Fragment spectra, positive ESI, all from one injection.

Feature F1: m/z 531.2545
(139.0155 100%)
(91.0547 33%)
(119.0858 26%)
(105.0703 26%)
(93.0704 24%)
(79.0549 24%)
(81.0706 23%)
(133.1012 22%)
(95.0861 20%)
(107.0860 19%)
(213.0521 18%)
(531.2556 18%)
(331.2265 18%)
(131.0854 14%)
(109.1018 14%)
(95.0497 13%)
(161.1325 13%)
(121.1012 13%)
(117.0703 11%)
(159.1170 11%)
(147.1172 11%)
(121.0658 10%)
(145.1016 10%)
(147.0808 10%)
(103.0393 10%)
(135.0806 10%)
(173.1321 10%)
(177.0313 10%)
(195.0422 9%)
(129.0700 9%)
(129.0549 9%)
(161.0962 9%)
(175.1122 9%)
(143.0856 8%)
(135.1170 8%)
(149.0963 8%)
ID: By mass alone: 119.0858 C9H11+, 105.0703 C8H9+, 91.0547 C7H7+. RT = 9.4 min

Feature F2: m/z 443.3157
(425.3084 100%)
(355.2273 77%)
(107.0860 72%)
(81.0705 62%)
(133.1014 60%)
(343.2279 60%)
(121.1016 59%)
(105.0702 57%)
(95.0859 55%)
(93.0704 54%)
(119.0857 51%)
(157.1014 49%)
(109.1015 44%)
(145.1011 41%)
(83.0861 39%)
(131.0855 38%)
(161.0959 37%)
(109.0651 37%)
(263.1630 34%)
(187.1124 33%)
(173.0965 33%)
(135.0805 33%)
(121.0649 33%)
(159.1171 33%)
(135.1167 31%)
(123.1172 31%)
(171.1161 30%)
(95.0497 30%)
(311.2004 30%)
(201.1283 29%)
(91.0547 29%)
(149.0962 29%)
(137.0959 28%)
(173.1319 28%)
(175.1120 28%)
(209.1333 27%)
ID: Fragments: 355.2273 C23H31O3+, 343.2279 C22H31O3+, 107.0860 C8H11+, 105.0702 C8H9+, 95.0859 C7H11+, 81.0705 C6H9+. Ion formula C28H43O4+; adduct and structure open. Estimated probability 1.00. RT = 9.3 min

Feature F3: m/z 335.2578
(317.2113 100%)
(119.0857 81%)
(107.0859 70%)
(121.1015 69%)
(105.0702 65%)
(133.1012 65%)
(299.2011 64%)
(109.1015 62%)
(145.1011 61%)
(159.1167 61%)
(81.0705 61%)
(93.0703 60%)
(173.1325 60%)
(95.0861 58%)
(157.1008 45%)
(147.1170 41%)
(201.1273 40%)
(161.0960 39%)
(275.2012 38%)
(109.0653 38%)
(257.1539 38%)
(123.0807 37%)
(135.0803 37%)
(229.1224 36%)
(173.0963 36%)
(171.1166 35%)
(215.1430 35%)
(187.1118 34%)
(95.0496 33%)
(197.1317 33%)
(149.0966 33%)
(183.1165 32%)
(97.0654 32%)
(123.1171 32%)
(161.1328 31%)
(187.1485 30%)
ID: Ion formula C21H35O3+; adduct and structure open. Estimated probability 0.99. RT = 9.8 min

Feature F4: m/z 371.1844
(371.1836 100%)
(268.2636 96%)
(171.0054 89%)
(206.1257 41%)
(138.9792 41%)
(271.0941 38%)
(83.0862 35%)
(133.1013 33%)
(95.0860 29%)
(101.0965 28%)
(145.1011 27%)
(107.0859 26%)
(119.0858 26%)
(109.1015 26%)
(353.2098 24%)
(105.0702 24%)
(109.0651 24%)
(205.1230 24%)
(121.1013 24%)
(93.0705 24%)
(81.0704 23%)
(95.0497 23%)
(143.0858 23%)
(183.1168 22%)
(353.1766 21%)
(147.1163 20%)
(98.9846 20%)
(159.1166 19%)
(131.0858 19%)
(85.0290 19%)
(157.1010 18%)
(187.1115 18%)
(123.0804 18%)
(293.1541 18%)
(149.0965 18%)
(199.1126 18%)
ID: By mass alone: 101.0965 C6H13O+, 95.0860 C7H11+, 83.0862 C6H11+. RT = 9.6 min

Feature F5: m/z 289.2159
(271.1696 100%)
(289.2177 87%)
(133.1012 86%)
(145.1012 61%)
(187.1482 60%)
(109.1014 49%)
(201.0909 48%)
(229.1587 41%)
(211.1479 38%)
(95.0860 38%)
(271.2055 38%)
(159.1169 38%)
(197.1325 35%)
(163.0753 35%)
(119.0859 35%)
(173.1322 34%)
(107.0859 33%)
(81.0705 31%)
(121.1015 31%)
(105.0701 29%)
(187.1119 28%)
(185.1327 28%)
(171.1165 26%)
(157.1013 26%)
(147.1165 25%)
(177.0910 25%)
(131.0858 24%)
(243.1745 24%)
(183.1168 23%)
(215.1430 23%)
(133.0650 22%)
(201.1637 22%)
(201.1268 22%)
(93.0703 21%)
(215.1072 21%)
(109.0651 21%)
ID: Losses from the precursor: H2O to 271.2055, C2H6O to 243.1745. Ion formula C19H29O2+; adduct and structure open. Estimated probability 1.00. RT = 10.4 min

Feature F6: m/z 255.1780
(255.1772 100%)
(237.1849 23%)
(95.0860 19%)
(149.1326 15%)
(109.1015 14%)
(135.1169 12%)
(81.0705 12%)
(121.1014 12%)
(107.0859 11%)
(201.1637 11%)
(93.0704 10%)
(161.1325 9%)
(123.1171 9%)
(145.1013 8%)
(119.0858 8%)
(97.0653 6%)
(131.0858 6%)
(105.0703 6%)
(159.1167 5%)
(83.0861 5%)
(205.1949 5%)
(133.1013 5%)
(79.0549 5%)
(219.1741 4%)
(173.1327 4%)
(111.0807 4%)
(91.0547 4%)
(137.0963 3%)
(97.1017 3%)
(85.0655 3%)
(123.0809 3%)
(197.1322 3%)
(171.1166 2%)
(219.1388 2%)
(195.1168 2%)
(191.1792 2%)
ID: By mass alone: 149.1326 C11H17+, 109.1015 C8H13+, 95.0860 C7H11+. RT = 9.7 min

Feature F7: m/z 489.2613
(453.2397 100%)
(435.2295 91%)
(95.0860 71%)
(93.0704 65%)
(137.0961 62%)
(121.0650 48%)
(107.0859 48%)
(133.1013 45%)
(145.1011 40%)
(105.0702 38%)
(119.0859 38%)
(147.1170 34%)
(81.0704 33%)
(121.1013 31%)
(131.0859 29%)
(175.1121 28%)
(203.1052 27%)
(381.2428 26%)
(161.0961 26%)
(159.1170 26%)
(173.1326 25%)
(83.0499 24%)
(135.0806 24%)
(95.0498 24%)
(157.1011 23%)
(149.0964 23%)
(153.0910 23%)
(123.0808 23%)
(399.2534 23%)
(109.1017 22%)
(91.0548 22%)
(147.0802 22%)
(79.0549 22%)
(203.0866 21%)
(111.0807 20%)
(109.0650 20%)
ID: By mass alone: 137.0961 C9H13O+, 95.0860 C7H11+, 93.0704 C7H9+. RT = 9.5 min

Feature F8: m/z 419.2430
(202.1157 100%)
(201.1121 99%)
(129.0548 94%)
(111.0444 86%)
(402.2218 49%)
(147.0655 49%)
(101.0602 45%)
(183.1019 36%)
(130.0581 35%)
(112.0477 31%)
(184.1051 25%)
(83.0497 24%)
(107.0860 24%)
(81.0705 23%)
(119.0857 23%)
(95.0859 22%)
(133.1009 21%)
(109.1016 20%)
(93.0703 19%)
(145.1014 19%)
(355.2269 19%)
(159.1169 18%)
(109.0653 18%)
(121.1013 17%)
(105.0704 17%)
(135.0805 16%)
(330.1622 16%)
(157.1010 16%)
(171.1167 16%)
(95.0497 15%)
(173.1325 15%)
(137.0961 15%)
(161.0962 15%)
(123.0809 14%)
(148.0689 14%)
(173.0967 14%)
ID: Losses from the precursor: CH2O2 + H2O to 355.2269. Best ion formula, uncertain: C24H35O6+. This ion alone may not settle the call. Estimated probability 0.83. RT = 9.5 min

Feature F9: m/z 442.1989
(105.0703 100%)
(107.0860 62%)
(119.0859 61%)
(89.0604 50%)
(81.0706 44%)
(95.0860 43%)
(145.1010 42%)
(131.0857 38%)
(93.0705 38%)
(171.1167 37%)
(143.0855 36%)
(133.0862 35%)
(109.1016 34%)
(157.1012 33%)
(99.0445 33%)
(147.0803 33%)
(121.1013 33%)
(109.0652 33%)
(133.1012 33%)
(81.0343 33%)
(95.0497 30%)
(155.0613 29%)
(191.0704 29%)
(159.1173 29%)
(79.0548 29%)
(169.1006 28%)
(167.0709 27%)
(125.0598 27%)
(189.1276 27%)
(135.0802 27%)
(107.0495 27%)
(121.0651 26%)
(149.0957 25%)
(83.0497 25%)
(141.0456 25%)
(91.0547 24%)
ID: By mass alone: 119.0859 C9H11+, 107.0860 C8H11+, 105.0703 C8H9+. RT = 9.9 min

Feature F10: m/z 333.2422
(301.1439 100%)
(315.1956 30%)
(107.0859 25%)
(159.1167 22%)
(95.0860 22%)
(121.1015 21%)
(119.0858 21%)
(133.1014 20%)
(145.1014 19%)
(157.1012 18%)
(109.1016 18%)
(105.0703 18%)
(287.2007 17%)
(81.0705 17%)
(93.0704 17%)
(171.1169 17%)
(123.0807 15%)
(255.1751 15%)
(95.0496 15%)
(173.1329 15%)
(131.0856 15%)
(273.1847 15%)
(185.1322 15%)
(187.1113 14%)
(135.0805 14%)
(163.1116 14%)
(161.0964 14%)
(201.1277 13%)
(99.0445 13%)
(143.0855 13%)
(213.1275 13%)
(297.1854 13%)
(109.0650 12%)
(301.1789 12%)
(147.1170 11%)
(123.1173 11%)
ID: Losses from the precursor: C2H6O to 287.2007. Ion C21H33O3+, likely [M+H]+ of C21H32O3; structure open. Estimated probability 0.86. RT = 10.1 min

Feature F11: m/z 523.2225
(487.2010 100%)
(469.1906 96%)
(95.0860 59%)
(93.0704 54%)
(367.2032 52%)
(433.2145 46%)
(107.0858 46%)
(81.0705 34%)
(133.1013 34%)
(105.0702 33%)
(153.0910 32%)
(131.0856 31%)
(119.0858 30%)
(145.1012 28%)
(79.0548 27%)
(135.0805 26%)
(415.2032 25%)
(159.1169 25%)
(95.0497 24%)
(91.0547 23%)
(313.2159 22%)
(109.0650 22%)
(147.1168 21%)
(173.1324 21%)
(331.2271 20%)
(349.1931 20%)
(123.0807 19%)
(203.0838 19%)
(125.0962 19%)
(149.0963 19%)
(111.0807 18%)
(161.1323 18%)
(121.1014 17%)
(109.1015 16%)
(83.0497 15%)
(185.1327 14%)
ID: By mass alone: 107.0858 C8H11+, 95.0860 C7H11+, 93.0704 C7H9+. RT = 9.7 min

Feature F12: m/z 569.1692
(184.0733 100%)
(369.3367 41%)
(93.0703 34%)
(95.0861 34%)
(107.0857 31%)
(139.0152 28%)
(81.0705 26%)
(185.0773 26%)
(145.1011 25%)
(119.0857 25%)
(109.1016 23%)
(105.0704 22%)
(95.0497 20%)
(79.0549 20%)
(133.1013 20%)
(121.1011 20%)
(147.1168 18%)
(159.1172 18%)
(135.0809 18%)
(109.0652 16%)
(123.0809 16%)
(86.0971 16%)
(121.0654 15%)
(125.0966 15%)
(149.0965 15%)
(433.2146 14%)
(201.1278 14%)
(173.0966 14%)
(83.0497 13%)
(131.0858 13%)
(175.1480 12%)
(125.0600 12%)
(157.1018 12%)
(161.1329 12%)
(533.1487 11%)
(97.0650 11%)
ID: Losses from the precursor: 2 H2O to 533.1487. By mass alone: 107.0857 C8H11+, 95.0861 C7H11+, 93.0703 C7H9+. RT = 9.8 min

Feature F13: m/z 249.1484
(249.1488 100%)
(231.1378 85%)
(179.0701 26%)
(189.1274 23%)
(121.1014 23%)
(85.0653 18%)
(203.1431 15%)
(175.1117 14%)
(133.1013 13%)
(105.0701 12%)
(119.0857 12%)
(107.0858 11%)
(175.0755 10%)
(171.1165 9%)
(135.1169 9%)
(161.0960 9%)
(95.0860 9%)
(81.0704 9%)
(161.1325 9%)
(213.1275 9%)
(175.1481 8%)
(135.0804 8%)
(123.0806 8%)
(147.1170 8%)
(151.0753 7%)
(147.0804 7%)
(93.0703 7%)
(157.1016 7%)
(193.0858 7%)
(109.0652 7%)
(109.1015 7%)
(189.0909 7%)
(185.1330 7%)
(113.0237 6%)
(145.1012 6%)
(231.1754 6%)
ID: Losses from the precursor: H2O to 231.1378, 2 H2O to 213.1275, CH2O2 to 203.1431, C2H4O2 to 189.1274. Ion C15H21O3+, likely [M+H]+ of C15H20O3; structure open. Estimated probability 0.75. RT = 9.7 min

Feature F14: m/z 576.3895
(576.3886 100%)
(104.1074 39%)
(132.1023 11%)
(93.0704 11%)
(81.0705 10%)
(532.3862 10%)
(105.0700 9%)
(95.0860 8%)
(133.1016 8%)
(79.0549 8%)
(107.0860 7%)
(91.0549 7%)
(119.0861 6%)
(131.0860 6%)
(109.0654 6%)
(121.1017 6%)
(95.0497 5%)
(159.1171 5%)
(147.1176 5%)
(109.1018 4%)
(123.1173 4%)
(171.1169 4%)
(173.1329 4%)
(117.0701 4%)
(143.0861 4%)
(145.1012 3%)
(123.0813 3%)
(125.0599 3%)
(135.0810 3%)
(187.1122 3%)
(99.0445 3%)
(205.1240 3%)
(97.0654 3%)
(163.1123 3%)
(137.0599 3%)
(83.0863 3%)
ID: Formula candidates: C33H54NO7+ 0.86. Assuming C33H54NO7+: fragment formulas: 132.1023 C6H14NO2+, 105.0700 C8H9+, 104.1074 C5H14NO+, 95.0860 C7H11+, 93.0704 C7H9+, 81.0705 C6H9+. RT = 10.3 min

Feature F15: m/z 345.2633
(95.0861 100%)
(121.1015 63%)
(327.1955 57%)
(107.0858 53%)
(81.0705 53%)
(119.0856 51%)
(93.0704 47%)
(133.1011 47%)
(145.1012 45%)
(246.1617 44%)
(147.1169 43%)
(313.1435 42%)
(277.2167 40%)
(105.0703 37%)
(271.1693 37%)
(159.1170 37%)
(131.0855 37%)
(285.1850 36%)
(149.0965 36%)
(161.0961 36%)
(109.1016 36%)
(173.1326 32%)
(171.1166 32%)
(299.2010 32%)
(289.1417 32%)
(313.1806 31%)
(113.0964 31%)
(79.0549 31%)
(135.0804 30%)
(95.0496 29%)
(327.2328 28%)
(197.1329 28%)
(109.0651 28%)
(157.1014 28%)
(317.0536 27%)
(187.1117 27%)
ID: Tentatively the lipid FA 18:1;O3 methyl ester (C19H36O5, [M+H]+). Estimated probability 0.52. RT = 10.1 min

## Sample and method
Source given for the study: environmental samples
Instrument: Q Exactive
Preparation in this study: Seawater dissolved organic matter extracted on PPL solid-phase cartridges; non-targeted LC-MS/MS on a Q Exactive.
Extract: PPL solid-phase extraction
Setting: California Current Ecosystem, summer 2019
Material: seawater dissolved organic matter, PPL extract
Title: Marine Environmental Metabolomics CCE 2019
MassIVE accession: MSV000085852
